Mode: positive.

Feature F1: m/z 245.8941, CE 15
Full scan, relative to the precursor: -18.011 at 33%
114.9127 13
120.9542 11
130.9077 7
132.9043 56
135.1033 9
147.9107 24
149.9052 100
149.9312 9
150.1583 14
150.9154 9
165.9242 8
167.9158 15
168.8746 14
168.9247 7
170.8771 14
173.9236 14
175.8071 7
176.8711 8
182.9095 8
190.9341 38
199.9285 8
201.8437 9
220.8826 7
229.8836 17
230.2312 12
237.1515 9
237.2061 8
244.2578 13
Reads as inorganic or metal-containing ion. This scan alone may not settle the call. Estimated probability 0.78. RT = 0.1 min

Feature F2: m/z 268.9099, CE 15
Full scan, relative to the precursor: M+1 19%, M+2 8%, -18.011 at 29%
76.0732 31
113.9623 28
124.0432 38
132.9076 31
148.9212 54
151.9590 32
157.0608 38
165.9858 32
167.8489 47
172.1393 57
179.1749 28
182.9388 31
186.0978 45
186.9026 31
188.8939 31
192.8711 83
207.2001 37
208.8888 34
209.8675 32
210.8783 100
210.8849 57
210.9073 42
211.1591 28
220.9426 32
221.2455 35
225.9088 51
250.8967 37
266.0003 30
Mass differences fit C2H4O2 to 208.8888. RT = 0.2 min

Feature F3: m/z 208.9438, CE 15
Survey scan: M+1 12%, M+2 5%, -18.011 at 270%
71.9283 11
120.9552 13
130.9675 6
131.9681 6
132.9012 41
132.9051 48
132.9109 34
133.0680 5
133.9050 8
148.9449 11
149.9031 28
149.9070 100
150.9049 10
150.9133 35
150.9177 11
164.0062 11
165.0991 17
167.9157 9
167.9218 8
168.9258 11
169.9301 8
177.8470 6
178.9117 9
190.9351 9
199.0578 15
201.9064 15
Reads as inorganic or metal-containing ion. This scan alone may not settle the call. Estimated probability 0.78. RT = 0.3 min

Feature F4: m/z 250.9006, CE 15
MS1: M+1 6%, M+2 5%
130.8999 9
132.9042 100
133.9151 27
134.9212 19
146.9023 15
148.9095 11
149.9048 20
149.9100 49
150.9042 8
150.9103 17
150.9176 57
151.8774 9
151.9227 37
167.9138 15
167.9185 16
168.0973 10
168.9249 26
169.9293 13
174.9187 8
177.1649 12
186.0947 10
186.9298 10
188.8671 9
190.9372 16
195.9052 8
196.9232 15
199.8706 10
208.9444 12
Reads as inorganic or metal-containing ion. This scan alone may not settle the call. Estimated probability 0.78. RT = 0.3 min

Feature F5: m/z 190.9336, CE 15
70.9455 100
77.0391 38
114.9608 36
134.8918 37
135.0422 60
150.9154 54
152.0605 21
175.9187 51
Reads as inorganic or metal-containing ion. This scan alone may not settle the call. Estimated probability 0.78. RT = 0.3 min

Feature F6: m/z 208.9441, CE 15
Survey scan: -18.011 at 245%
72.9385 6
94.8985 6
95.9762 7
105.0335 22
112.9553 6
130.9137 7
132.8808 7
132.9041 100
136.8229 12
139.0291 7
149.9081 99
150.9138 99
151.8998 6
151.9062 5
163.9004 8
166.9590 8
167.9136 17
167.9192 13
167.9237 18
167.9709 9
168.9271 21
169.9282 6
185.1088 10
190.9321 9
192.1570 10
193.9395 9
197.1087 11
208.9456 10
Reads as inorganic or metal-containing ion. This scan alone may not settle the call. Estimated probability 0.78. RT = 0.4 min

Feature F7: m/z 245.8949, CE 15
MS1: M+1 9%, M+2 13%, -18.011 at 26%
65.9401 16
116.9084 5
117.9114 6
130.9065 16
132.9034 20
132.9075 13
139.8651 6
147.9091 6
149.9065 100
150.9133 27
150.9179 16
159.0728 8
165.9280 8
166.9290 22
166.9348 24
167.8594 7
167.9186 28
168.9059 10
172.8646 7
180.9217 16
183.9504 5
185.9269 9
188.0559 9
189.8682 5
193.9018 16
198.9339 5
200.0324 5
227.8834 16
Reads as inorganic or metal-containing ion. This scan alone may not settle the call. Estimated probability 0.78. RT = 0.4 min

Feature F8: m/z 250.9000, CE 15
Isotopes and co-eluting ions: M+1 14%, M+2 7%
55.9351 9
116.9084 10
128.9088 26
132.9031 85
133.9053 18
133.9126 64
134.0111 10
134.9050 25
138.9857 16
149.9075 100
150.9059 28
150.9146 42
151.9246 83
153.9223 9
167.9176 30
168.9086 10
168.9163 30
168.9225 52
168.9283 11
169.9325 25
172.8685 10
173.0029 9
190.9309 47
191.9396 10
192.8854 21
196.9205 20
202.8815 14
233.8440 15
Reads as inorganic or metal-containing ion. This scan alone may not settle the call. Estimated probability 0.78. RT = 0.4 min

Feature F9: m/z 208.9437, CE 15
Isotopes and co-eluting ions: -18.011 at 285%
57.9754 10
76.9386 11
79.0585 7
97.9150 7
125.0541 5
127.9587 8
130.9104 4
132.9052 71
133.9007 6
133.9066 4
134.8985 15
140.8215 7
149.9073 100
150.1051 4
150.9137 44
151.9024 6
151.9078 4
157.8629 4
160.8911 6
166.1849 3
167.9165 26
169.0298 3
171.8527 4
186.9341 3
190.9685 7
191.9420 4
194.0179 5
Reads as inorganic or metal-containing ion. Estimated probability 0.80. RT = 0.5 min

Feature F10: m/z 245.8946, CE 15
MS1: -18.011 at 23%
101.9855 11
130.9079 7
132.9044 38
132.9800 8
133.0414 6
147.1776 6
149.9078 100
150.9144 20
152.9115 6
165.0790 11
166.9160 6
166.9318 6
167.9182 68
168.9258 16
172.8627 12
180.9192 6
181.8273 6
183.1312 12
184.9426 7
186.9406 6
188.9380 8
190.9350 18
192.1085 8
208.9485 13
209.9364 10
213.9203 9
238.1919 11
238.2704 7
Reads as inorganic or metal-containing ion. Estimated probability 0.80. RT = 0.5 min

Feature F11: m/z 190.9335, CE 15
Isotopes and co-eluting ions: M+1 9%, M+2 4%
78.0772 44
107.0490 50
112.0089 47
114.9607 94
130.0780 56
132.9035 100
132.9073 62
Reads as inorganic or metal-containing ion. This scan alone may not settle the call. Estimated probability 0.78. RT = 0.6 min

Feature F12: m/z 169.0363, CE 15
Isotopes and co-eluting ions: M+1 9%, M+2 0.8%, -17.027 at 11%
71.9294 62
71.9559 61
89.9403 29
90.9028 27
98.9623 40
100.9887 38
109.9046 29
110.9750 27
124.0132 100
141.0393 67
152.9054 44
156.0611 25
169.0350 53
Tentative composition C5H5N4O3+. This scan alone may not settle the call. Much of the strong signal is not assigned to this ion. RT = 1.0 min

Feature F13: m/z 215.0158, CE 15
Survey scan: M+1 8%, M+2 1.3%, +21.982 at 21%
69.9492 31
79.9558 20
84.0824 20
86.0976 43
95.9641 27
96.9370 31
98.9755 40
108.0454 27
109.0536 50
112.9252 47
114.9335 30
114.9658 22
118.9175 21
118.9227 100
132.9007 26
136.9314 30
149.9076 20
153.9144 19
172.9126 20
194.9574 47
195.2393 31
Unassigned. RT = 1.1 min

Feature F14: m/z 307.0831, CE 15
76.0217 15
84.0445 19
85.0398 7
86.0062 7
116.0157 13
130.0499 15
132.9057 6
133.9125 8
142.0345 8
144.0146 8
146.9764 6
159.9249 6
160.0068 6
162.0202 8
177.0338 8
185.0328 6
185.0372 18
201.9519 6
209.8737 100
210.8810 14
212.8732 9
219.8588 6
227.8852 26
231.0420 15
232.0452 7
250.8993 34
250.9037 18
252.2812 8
Reads as multiply charged ion. Another ion of the same compound would help confirm this. Estimated probability 0.90. RT = 1.2 min

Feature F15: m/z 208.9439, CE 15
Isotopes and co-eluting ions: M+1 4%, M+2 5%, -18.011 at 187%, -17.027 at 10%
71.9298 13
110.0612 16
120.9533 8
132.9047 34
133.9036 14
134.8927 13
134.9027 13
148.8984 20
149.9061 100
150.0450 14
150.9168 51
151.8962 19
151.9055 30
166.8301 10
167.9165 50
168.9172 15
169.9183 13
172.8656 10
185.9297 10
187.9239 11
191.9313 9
Reads as inorganic or metal-containing ion. Estimated probability 0.80. RT = 1.4 min

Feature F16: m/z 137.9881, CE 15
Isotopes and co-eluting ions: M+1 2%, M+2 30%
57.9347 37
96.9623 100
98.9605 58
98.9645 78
Reads as inorganic or metal-containing ion. This scan alone may not settle the call. Estimated probability 0.78. RT = 1.5 min

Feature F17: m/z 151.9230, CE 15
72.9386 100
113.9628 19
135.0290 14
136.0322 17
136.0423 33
Reads as inorganic or metal-containing ion. This scan alone may not settle the call. Estimated probability 0.77. The spectrum may be mixed. RT = 1.6 min

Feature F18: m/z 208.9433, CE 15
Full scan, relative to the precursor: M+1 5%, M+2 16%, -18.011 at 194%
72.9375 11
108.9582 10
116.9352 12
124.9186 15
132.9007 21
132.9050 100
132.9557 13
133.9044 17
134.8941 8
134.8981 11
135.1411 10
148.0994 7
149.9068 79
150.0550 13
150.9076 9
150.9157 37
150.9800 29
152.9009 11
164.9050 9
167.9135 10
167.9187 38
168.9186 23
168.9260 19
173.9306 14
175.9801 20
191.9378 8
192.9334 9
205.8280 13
Reads as inorganic or metal-containing ion. This scan alone may not settle the call. Estimated probability 0.78. RT = 1.6 min

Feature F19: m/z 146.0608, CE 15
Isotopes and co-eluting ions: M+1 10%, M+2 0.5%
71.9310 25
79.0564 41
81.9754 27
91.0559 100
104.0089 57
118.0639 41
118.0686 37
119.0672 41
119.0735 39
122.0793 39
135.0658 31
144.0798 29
Composition C9H8NO+; not identified further. Possibly formed in the source. Much of the strong signal is not assigned to this ion. RT = 2.0 min

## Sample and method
Instrument: Waters SYNAPT G2-S
